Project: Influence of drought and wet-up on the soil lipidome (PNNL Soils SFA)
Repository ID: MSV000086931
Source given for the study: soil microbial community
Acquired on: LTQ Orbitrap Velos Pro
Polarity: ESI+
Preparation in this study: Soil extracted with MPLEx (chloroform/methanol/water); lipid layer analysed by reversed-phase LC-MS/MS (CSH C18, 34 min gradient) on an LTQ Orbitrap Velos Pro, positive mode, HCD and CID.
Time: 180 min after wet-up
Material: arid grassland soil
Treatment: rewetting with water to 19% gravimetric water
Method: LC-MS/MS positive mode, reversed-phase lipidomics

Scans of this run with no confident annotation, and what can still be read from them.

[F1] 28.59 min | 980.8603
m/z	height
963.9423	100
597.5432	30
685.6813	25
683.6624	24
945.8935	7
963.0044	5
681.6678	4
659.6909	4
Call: Ion formula C63H114NO6+; adduct and structure open. A better scan would help confirm this. Some main peaks are unassigned, so the spectrum may be mixed.

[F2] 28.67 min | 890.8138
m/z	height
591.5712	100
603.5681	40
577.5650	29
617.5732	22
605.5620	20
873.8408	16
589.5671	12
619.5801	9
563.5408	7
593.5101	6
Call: Ion formula probably C56H108NO6+. A better scan would help confirm this.
Peaks:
  563.5408: C37H71O3+
  591.5712: C39H75O3+
  593.5101: C37H69O5+
  603.5681: C40H75O3+

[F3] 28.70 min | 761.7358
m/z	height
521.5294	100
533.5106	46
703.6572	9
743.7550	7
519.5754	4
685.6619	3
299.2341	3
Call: Ion formula probably C50H97O4+.
Peaks:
  521.5294: C35H69O2+
  703.6572: C46H87O4+ (C4H10 lost)

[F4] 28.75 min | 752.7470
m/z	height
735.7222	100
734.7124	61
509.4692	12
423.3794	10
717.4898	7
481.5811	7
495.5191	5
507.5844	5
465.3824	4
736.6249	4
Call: C48H98NO4+; most likely C48H94O4 as [M+NH4]+. No structure assigned.
Peaks:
  507.5844: C36H75+
  735.7222: C48H95O4+ (NH3 lost)

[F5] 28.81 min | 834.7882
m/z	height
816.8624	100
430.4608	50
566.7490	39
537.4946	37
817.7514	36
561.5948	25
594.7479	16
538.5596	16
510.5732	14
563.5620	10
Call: Ion formula probably C53H104NO5+.

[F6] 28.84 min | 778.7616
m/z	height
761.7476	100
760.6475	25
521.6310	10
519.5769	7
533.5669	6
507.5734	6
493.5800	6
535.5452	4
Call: Ion formula probably C50H100NO4+. A better scan would help confirm this. Some main peaks are unassigned, so the spectrum may be mixed.

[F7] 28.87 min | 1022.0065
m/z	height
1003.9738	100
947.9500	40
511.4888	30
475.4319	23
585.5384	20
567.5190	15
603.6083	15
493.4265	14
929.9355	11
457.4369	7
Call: Ion formula probably C66H133O6+. A better scan would help confirm this. Some main peaks are unassigned, so the spectrum may be mixed.

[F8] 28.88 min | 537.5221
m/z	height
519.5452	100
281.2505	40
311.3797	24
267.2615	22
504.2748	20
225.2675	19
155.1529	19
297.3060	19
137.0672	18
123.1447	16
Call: Ion formula probably C35H69O3+. A better scan would help confirm this.

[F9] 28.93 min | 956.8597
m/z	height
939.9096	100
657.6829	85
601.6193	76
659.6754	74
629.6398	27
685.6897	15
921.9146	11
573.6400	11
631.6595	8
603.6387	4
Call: Ion formula probably C61H114NO6+.

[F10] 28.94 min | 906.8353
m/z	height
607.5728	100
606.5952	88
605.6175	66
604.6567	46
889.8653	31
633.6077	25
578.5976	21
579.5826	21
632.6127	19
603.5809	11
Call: Ion formula probably C57H110NO6+. What was isolated is the M+2 isotope of that ion.

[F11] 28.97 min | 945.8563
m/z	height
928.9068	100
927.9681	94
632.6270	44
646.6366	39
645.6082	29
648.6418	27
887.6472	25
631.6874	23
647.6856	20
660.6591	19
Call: Ion formula probably C59H113N2O6+. Another ion of the same compound would help confirm this.

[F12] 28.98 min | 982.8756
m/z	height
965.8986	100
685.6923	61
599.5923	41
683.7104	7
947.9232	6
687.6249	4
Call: Ion formula probably C63H116NO6+.

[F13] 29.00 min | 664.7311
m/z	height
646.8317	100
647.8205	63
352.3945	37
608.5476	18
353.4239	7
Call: Likely inorganic or metal-containing ion. A better scan would help confirm this.

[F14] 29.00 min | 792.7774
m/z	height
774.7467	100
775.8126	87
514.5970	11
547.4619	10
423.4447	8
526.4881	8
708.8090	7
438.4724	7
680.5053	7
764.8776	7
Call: Ion formula probably C51H102NO4+.

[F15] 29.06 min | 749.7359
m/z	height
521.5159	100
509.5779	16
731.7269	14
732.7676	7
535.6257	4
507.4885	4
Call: Ion formula probably C49H97O4+. A better scan would help confirm this. Some main peaks are unassigned, so the spectrum may be mixed.

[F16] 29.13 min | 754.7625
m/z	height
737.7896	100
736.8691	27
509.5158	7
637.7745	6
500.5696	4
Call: Ion formula probably C48H100NO4+. A better scan would help confirm this.

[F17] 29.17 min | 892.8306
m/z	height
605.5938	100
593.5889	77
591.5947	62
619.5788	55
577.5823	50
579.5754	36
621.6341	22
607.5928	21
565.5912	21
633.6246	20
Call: Ion formula probably C56H110NO6+. A better scan would help confirm this.

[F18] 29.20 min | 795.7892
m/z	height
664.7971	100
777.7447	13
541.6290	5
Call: Ion formula probably C50H103N2O4+. Another ion of the same compound would help confirm this. Some main peaks are unassigned, so the spectrum may be mixed.

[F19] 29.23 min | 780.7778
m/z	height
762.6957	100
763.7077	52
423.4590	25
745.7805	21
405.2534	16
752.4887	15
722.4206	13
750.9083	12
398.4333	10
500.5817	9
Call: Ion formula probably C50H102NO4+. A better scan would help confirm this.

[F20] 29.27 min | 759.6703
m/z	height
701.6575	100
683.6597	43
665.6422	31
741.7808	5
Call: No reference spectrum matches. Formula candidates: C44H92N2O5P+, score 0.09.

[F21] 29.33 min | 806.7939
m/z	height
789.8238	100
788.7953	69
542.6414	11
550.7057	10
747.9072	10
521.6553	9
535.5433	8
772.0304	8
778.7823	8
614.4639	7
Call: Ion formula probably C52H104NO4+.

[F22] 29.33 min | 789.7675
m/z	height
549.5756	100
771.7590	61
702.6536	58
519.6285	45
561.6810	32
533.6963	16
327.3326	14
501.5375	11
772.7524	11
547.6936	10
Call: Ion formula probably C52H101O4+. Another ion of the same compound would help confirm this.

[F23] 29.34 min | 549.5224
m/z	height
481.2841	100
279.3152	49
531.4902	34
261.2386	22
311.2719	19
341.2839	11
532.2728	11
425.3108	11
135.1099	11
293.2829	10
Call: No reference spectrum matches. Formula: undetermined.

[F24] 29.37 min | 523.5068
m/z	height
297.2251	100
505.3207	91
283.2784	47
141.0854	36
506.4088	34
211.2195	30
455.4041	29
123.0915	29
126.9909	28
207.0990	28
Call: Ion formula probably C34H67O3+. A better scan would help confirm this.

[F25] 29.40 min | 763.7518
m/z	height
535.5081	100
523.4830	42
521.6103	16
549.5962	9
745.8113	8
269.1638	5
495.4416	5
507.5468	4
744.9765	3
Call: Ion formula probably C50H99O4+. A better scan would help confirm this.
Peaks:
  495.4416: C31H59O4+
  535.5081: C35H67O3+
  549.5962: C38H77O+

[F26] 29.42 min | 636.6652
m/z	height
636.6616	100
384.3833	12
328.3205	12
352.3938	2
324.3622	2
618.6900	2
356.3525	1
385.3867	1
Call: Ion formula probably C42H86NO2+.
Peaks:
  324.3622: C22H46N+
  328.3205: C20H42NO2+
  352.3938: C24H50N+
  356.3525: C22H46NO2+
  384.3833: C24H50NO2+
  636.6616: C42H86NO2+ (precursor)

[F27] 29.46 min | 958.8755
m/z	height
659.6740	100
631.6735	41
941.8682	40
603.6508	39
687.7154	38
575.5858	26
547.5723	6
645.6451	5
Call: Ion formula probably C61H116NO6+.

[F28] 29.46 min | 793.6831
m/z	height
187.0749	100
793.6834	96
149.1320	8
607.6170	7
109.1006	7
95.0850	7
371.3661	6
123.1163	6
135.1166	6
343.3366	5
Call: C56H89O2+; most likely C56H88O2 as [M+H]+. No structure assigned.
Peaks:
  95.0850: C7H11+
  109.1006: C8H13+
  123.1163: C9H15+
  135.1166: C10H15+
  149.1320: C11H17+
  187.0749: C12H11O2+
  343.3366: C25H43+
  371.3661: C27H47+
  607.6170: C44H79+
  793.6834: C56H89O2+ (precursor)

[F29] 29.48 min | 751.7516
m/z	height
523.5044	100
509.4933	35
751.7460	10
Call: Ion formula probably C49H99O4+.
Peaks:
  509.4933: C33H65O3+
  523.5044: C34H67O3+
  751.7460: C49H99O4+ (precursor)

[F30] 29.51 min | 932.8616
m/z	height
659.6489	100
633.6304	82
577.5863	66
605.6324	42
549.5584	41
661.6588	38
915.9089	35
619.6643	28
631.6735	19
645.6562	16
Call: Ion formula probably C59H114NO6+.

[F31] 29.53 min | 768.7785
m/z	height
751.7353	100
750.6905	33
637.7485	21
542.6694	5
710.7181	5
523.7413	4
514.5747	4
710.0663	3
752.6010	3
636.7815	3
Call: Ion formula probably C49H102NO4+. Another ion of the same compound would help confirm this.

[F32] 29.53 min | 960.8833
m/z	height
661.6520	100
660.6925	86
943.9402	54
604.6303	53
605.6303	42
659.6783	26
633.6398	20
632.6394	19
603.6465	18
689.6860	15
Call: Ion formula C61H116NO6+; adduct and structure open. What was isolated is the M+2 isotope of that ion.

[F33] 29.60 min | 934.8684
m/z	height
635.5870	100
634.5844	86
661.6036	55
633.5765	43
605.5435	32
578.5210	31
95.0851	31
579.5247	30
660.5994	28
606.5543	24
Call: Ion formula C59H114NO6+; adduct and structure open. What was isolated is the M+2 isotope of that ion.

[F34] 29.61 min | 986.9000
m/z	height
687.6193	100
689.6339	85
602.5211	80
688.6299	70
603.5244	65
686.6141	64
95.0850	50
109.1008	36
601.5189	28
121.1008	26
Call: Ion formula probably C63H118NO6+. What was isolated is the M+2 isotope of that ion.
